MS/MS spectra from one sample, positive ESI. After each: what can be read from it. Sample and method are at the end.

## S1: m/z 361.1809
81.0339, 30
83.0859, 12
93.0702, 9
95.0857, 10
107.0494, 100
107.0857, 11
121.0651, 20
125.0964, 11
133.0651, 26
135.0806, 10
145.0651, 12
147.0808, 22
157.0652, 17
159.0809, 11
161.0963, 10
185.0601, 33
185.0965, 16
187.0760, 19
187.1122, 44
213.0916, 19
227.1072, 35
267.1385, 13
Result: Tentative formulas, best first: C24H25O3+, score 0.51. Assuming C24H25O3+: assigned ions: 267.1385 C18H19O2+, 227.1072 C15H15O2+, 213.0916 C14H13O2+, 187.1122 C13H15O+, 187.0760 C12H11O2+, 185.0965 C13H13O+, 185.0601 C12H9O2+, 161.0963 C11H13O+, 159.0809 C11H11O+, 157.0652 C11H9O+, 147.0808 C10H11O+, 145.0651 C10H9O+, 133.0651 C9H9O+, 121.0651 C8H9O+, 107.0857 C8H11+, 107.0494 C7H7O+, 95.0857 C7H11+, 93.0702 C7H9+, 83.0859 C6H11+, 81.0339 C5H5O+. RT = 3.8 min

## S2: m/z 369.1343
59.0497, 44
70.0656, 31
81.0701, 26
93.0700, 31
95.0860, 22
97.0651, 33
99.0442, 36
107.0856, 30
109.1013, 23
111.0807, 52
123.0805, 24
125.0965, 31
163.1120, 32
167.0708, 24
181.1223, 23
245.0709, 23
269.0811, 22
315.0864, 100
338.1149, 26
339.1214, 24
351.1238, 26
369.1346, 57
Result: Losses from the precursor: H2O to 351.1238. Small ions: 163.1120 C11H15O+, 111.0807 C7H11O+, 109.1013 C8H13+, 107.0856 C8H11+, 99.0442 C5H7O2+, 97.0651 C6H9O+, 95.0860 C7H11+, 93.0700 C7H9+, 81.0701 C6H9+, 70.0656 C4H8N+, 59.0497 C3H7O+. Commonly read as 70.0656 (proline immonium), though other structures fit. Tentative formulas, best first: C13H25N2O8S+, score 0.10. RT = 3.8 min

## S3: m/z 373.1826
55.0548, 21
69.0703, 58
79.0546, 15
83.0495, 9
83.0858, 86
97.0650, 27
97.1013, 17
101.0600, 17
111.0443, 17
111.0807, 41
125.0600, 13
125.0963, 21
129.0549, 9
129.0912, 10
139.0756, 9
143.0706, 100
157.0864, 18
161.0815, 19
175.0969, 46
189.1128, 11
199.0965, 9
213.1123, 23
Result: Small ions: 157.0864 C8H13O3+, 143.0706 C7H11O3+, 129.0912 C7H13O2+, 129.0549 C6H9O3+, 125.0600 C7H9O2+, 111.0807 C7H11O+, 111.0443 C6H7O2+, 101.0600 C5H9O2+, 97.1013 C7H13+, 97.0650 C6H9O+, 83.0858 C6H11+, 83.0495 C5H7O+, 79.0546 C6H7+, 69.0703 C5H9+, 55.0548 C4H7+. Tentative formulas, best first: C13H29N2O10+, score 0.15. RT = 3.8 min

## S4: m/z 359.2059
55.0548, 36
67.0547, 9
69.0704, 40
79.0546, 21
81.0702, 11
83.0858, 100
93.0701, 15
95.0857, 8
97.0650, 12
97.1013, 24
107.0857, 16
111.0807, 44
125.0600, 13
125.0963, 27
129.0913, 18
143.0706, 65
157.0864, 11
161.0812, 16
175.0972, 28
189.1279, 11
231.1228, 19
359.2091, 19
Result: Best ion formula, uncertain: C18H31O7+. This scan alone may not settle the call. Confidence 0.78. RT = 3.8 min.
Peak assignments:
  55.0548: C4H7+
  67.0547: C5H7+
  69.0704: C5H9+
  79.0546: C6H7+
  81.0702: C6H9+
  83.0858: C6H11+
  93.0701: C7H9+
  95.0857: C7H11+
  97.0650: C6H9O+
  97.1013: C7H13+
  107.0857: C8H11+
  111.0807: C7H11O+
  125.0600: C7H9O2+
  129.0913: C7H13O2+
  143.0706: C7H11O3+
  157.0864: C8H13O3+
  161.0812: C7H13O4+
  175.0972: C8H15O4+
  189.1279: C13H17O+
  231.1228: C11H19O5+
  359.2091: C18H31O7+ (precursor)

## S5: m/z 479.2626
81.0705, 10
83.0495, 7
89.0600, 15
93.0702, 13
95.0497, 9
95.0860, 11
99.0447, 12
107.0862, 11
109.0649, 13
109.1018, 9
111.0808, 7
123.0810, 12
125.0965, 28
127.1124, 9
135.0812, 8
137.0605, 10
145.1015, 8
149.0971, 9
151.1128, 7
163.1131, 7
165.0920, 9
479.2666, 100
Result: Best ion formula, uncertain: C26H39O8+. This ion alone may not settle the call. Confidence 0.71. RT = 3.8 min.
Peak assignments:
  81.0705: C6H9+
  83.0495: C5H7O+
  89.0600: C4H9O2+
  93.0702: C7H9+
  95.0497: C6H7O+
  95.0860: C7H11+
  99.0447: C5H7O2+
  107.0862: C8H11+
  109.0649: C7H9O+
  109.1018: C8H13+
  111.0808: C7H11O+
  127.1124: C8H15O+
  137.0605: C8H9O2+
  145.1015: C11H13+
  149.0971: C10H13O+
  151.1128: C10H15O+
  165.0920: C10H13O2+
  479.2666: C26H39O8+ (precursor)

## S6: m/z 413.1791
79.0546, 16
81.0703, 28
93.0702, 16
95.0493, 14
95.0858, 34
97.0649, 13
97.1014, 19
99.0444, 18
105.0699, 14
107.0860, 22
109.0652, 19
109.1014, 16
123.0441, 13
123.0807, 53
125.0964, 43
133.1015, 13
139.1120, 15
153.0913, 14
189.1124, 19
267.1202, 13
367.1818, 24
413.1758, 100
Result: Losses from the precursor: C6H10O4 to 267.1202. Small ions: 139.1120 C9H15O+, 109.1014 C8H13+, 109.0652 C7H9O+, 107.0860 C8H11+, 105.0699 C8H9+, 99.0444 C5H7O2+, 97.1014 C7H13+, 97.0649 C6H9O+, 95.0858 C7H11+, 95.0493 C6H7O+, 93.0702 C7H9+, 81.0703 C6H9+, 79.0546 C6H7+. RT = 3.9 min

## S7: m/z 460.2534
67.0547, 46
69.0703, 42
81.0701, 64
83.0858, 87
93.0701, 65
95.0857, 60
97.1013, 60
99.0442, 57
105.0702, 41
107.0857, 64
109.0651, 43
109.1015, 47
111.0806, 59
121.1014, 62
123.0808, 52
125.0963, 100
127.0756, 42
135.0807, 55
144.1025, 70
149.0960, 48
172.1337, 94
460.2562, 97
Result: Best ion formula, uncertain: C22H38NO9+. Confidence 0.79. RT = 3.9 min.
Peak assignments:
  67.0547: C5H7+
  69.0703: C5H9+
  81.0701: C6H9+
  83.0858: C6H11+
  93.0701: C7H9+
  95.0857: C7H11+
  97.1013: C7H13+
  99.0442: C5H7O2+
  105.0702: C8H9+
  107.0857: C8H11+
  109.0651: C7H9O+
  109.1015: C8H13+
  111.0806: C7H11O+
  127.0756: C7H11O2+
  144.1025: C7H14NO2+
  149.0960: C10H13O+
  172.1337: C9H18NO2+
  460.2562: C22H38NO9+ (precursor)

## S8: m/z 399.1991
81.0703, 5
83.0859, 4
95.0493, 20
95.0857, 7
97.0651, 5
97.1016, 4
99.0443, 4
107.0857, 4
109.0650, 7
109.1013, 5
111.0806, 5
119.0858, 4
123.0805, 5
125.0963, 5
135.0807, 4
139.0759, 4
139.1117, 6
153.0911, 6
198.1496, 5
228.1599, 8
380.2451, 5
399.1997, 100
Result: Best ion formula, uncertain: C20H31O8+. This scan alone may not settle the call. Confidence 0.60. RT = 3.9 min.
Peak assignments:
  81.0703: C6H9+
  83.0859: C6H11+
  95.0493: C6H7O+
  95.0857: C7H11+
  97.0651: C6H9O+
  97.1016: C7H13+
  99.0443: C5H7O2+
  107.0857: C8H11+
  109.0650: C7H9O+
  109.1013: C8H13+
  111.0806: C7H11O+
  119.0858: C9H11+
  139.0759: C8H11O2+
  139.1117: C9H15O+
  153.0911: C9H13O2+
  399.1997: C20H31O8+ (precursor)

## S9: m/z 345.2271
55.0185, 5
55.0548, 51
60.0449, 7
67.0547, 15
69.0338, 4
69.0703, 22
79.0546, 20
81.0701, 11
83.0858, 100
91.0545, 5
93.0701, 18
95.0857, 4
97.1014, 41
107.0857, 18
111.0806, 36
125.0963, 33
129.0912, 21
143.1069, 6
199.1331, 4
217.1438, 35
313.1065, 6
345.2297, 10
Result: Best ion formula, uncertain: C18H33O6+. RT = 3.9 min.
Peak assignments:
  55.0185: C3H3O+
  55.0548: C4H7+
  67.0547: C5H7+
  69.0338: C4H5O+
  69.0703: C5H9+
  79.0546: C6H7+
  81.0701: C6H9+
  83.0858: C6H11+
  91.0545: C7H7+
  93.0701: C7H9+
  97.1014: C7H13+
  107.0857: C8H11+
  111.0806: C7H11O+
  129.0912: C7H13O2+
  143.1069: C8H15O2+
  217.1438: C11H21O4+
  345.2297: C18H33O6+ (precursor)

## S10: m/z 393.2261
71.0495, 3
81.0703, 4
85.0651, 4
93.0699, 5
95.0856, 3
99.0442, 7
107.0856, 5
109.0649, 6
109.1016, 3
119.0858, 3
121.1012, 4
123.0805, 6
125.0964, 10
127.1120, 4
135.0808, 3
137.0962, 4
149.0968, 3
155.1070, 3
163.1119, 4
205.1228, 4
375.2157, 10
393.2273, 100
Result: Best ion formula, uncertain: C20H34NaO6+. Confidence 0.78. RT = 3.9 min.
Peak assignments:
  71.0495: C4H7O+
  81.0703: C6H9+
  85.0651: C5H9O+
  93.0699: C7H9+
  95.0856: C7H11+
  99.0442: C5H7O2+
  107.0856: C8H11+
  109.0649: C7H9O+
  109.1016: C8H13+
  119.0858: C9H11+
  127.1120: C8H15O+
  137.0962: C9H13O+
  149.0968: C10H13O+
  155.1070: C9H15O2+
  163.1119: C11H15O+
  205.1228: C13H17O2+
  375.2157: C20H32NaO5+ (loss of H2O)
  393.2273: C20H34NaO6+ (precursor)

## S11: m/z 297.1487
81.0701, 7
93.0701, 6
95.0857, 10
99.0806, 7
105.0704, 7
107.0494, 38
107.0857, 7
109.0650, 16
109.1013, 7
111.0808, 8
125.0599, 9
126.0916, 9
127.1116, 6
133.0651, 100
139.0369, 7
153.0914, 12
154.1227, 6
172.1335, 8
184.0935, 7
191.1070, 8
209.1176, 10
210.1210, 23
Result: C19H21O3+; most likely C19H20O3 as [M+H]+. No structure assigned. Confidence 0.89. RT = 3.9 min.
Peak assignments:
  81.0701: C6H9+
  93.0701: C7H9+
  95.0857: C7H11+
  99.0806: C6H11O+
  105.0704: C8H9+
  107.0494: C7H7O+
  107.0857: C8H11+
  109.0650: C7H9O+
  109.1013: C8H13+
  111.0808: C7H11O+
  125.0599: C7H9O2+
  127.1116: C8H15O+
  133.0651: C9H9O+
  153.0914: C9H13O2+
  191.1070: C12H15O2+
  209.1176: C12H17O3+ (loss of C7H4)

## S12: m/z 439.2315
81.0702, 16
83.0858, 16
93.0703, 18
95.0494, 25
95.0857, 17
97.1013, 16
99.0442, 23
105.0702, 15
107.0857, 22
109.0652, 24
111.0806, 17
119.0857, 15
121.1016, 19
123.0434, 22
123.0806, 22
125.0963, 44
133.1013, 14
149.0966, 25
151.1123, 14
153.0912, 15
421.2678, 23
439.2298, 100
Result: Small ions: 151.1123 C10H15O+, 149.0966 C10H13O+, 119.0857 C9H11+, 111.0806 C7H11O+, 109.0652 C7H9O+, 107.0857 C8H11+, 105.0702 C8H9+, 99.0442 C5H7O2+, 97.1013 C7H13+, 95.0857 C7H11+, 95.0494 C6H7O+, 93.0703 C7H9+, 83.0858 C6H11+, 81.0702 C6H9+. Tentative formulas, best first: C23H35O8+, score 0.29. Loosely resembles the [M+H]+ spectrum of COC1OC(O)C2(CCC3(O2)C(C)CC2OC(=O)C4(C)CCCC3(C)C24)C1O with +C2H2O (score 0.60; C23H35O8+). RT = 3.9 min

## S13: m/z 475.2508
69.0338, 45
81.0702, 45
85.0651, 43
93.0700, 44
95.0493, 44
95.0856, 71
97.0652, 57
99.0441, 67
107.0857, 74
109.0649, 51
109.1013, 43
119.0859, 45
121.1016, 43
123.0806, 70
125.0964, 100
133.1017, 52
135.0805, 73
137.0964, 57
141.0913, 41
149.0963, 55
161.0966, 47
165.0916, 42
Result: Tentative formulas, best first: C27H39O5S+, score 0.74. Assuming C27H39O5S+: main product ions: 165.0916 C10H13O2+, 161.0966 C11H13O+, 149.0963 C10H13O+, 141.0913 C8H13O2+, 137.0964 C9H13O+, 119.0859 C9H11+, 109.1013 C8H13+, 109.0649 C7H9O+, 107.0857 C8H11+, 99.0441 C5H7O2+, 97.0652 C6H9O+, 95.0856 C7H11+, 95.0493 C6H7O+, 93.0700 C7H9+, 85.0651 C5H9O+, 81.0702 C6H9+, 69.0338 C4H5O+. RT = 3.9 min

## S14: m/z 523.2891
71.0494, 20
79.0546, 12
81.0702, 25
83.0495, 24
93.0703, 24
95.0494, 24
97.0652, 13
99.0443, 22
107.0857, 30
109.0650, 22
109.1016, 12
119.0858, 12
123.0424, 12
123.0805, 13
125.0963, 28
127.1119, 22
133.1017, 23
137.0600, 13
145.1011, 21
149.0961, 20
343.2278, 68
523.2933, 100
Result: Losses from the precursor: C6H12O6 to 343.2278. Tentative formulas, best first: C28H43O9+, score 0.70. Assuming C28H43O9+: fragments: 343.2278 C22H31O3+, 149.0961 C10H13O+, 145.1011 C11H13+, 137.0600 C8H9O2+, 127.1119 C8H15O+, 119.0858 C9H11+, 109.1016 C8H13+, 109.0650 C7H9O+, 107.0857 C8H11+, 99.0443 C5H7O2+, 97.0652 C6H9O+, 95.0494 C6H7O+, 93.0703 C7H9+, 83.0495 C5H7O+, 81.0702 C6H9+, 79.0546 C6H7+, 71.0494 C4H7O+. RT = 3.9 min

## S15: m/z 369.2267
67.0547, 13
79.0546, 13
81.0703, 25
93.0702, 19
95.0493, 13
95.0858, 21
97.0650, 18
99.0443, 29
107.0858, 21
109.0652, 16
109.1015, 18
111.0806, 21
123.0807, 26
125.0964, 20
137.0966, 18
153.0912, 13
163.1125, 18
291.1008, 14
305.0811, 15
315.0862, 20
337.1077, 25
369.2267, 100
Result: Best ion formula, uncertain: C20H33O6+. Confidence 0.63. RT = 3.9 min.
Peak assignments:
  67.0547: C5H7+
  79.0546: C6H7+
  81.0703: C6H9+
  93.0702: C7H9+
  95.0493: C6H7O+
  95.0858: C7H11+
  97.0650: C6H9O+
  99.0443: C5H7O2+
  107.0858: C8H11+
  109.0652: C7H9O+
  109.1015: C8H13+
  111.0806: C7H11O+
  137.0966: C9H13O+
  153.0912: C9H13O2+
  163.1125: C11H15O+
  369.2267: C20H33O6+ (precursor)

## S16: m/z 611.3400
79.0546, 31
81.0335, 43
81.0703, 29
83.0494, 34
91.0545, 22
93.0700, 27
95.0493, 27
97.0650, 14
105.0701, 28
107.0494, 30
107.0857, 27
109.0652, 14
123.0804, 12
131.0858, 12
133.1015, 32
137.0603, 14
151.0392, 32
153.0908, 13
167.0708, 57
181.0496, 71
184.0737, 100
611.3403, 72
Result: Small ions: 131.0858 C10H11+, 109.0652 C7H9O+, 107.0857 C8H11+, 107.0494 C7H7O+, 105.0701 C8H9+, 97.0650 C6H9O+, 95.0493 C6H7O+, 93.0700 C7H9+, 91.0545 C7H7+, 83.0494 C5H7O+, 81.0703 C6H9+, 79.0546 C6H7+. Commonly read as 91.0545 (benzyl or tropylium), though other structures fit. Tentative formulas, best first: C32H51O11+, score 0.13. RT = 3.9 min

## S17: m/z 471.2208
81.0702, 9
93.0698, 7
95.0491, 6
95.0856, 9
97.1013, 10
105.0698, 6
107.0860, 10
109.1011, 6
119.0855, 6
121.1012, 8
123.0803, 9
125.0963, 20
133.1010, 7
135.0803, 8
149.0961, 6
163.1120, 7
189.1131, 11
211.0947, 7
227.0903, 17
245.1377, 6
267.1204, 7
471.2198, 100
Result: Best ion formula, uncertain: C21H36NaO10+. This ion alone may not settle the call. Confidence 0.71. RT = 3.9 min.
Peak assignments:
  81.0702: C6H9+
  93.0698: C7H9+
  95.0491: C6H7O+
  95.0856: C7H11+
  97.1013: C7H13+
  105.0698: C8H9+
  107.0860: C8H11+
  109.1011: C8H13+
  119.0855: C9H11+
  149.0961: C10H13O+
  163.1120: C11H15O+
  189.1131: C9H17O4+
  211.0947: C9H16NaO4+
  227.0903: C9H16NaO5+
  245.1377: C12H21O5+
  267.1204: C12H20NaO5+
  471.2198: C21H36NaO10+ (precursor)

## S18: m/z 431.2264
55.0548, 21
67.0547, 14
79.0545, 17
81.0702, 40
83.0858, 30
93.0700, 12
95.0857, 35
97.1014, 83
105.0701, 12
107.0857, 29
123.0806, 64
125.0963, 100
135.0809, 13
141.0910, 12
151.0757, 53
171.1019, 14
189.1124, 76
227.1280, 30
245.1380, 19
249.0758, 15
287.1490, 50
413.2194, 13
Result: Best ion formula, uncertain: C21H35O9+. RT = 3.9 min.
Peak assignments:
  55.0548: C4H7+
  67.0547: C5H7+
  79.0545: C6H7+
  81.0702: C6H9+
  83.0858: C6H11+
  93.0700: C7H9+
  95.0857: C7H11+
  97.1014: C7H13+
  105.0701: C8H9+
  107.0857: C8H11+
  141.0910: C8H13O2+
  151.0757: C9H11O2+
  171.1019: C9H15O3+
  189.1124: C9H17O4+
  227.1280: C12H19O4+
  245.1380: C12H21O5+
  287.1490: C14H23O6+
  413.2194: C21H33O8+ (loss of H2O)

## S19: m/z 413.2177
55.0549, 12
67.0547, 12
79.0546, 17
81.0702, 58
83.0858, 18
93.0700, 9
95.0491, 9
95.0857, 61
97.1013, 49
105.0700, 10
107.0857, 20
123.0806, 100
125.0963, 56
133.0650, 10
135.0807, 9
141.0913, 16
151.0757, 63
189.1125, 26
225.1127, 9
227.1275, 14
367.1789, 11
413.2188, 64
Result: Best ion formula, uncertain: C21H33O8+. This ion alone may not settle the call. Confidence 0.85. RT = 4.0 min.
Peak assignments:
  55.0549: C4H7+
  67.0547: C5H7+
  79.0546: C6H7+
  81.0702: C6H9+
  83.0858: C6H11+
  93.0700: C7H9+
  95.0491: C6H7O+
  95.0857: C7H11+
  97.1013: C7H13+
  105.0700: C8H9+
  107.0857: C8H11+
  133.0650: C9H9O+
  141.0913: C8H13O2+
  151.0757: C9H11O2+
  189.1125: C9H17O4+
  225.1127: C12H17O4+
  227.1275: C12H19O4+
  413.2188: C21H33O8+ (precursor)

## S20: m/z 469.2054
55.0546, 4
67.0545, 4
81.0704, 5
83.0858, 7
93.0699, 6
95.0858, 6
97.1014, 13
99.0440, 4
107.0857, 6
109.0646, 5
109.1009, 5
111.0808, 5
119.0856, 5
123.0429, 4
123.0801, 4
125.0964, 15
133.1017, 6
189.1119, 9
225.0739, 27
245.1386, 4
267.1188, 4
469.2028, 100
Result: C21H34NaO10+; most likely C21H34O10 as [M+Na]+. No structure assigned. Confidence 0.77. RT = 4.0 min.
Peak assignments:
  55.0546: C4H7+
  67.0545: C5H7+
  81.0704: C6H9+
  83.0858: C6H11+
  93.0699: C7H9+
  95.0858: C7H11+
  97.1014: C7H13+
  99.0440: C5H7O2+
  107.0857: C8H11+
  109.0646: C7H9O+
  109.1009: C8H13+
  111.0808: C7H11O+
  119.0856: C9H11+
  189.1119: C9H17O4+
  225.0739: C9H14NaO5+
  245.1386: C12H21O5+
  469.2028: C21H34NaO10+ (precursor)

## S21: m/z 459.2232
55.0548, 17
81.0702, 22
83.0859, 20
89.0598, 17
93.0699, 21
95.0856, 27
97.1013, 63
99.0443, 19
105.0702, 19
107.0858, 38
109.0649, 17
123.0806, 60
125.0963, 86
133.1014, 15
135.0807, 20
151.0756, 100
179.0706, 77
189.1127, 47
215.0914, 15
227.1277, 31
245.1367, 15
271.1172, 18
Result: C22H35O10+; most likely C22H34O10 as [M+H]+. No structure assigned. Confidence 0.83. RT = 4.0 min.
Peak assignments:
  55.0548: C4H7+
  81.0702: C6H9+
  83.0859: C6H11+
  89.0598: C4H9O2+
  93.0699: C7H9+
  95.0856: C7H11+
  97.1013: C7H13+
  99.0443: C5H7O2+
  105.0702: C8H9+
  107.0858: C8H11+
  109.0649: C7H9O+
  151.0756: C9H11O2+
  179.0706: C10H11O3+
  189.1127: C9H17O4+
  215.0914: C10H15O5+
  227.1277: C12H19O4+
  271.1172: C13H19O6+

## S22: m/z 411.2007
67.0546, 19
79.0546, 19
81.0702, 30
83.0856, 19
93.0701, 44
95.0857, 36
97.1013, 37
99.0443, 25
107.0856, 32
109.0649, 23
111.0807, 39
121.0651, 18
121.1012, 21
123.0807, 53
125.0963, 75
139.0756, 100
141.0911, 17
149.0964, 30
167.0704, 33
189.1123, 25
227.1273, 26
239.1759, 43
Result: Tentative formulas, best first: C21H31O8+, score 0.75. Top candidate: [M+H]+ of C21H30O8. Assuming C21H31O8+: main product ions: 227.1273 C12H19O4+, 189.1123 C9H17O4+, 167.0704 C9H11O3+, 149.0964 C10H13O+, 141.0911 C8H13O2+, 139.0756 C8H11O2+, 121.0651 C8H9O+, 111.0807 C7H11O+, 109.0649 C7H9O+, 107.0856 C8H11+, 99.0443 C5H7O2+, 97.1013 C7H13+, 95.0857 C7H11+, 93.0701 C7H9+, 83.0856 C6H11+, 81.0702 C6H9+, 79.0546 C6H7+, 67.0546 C5H7+. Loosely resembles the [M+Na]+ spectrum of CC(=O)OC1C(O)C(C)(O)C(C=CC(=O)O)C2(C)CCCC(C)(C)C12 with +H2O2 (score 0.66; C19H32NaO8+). RT = 4.0 min

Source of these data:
MS platform: Q Exactive
Study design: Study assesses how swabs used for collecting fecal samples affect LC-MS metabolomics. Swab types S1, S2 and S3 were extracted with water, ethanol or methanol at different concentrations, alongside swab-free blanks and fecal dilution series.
Run details: method: C18 RP-UHPLC Q Exactive positive; run type: blank
Data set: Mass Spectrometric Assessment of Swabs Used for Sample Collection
